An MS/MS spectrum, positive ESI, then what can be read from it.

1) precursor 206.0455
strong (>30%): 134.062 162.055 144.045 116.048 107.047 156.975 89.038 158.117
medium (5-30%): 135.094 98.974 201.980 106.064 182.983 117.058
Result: Ion C10H8NO4+, likely [M+H]+ of C10H7NO4; structure open. Much of the strong signal is not assigned to this ion. tR 33 s.

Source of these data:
Sample origin: Mus musculus
MS platform: maXis
Material: feces
Time: day after treatment: d8
Treatment stage: Post-treatment
Treatment: pHMO in drinking water
Method: C18 reverse phase, positive ESI LC-MS/MS
Tags: Metabolomics
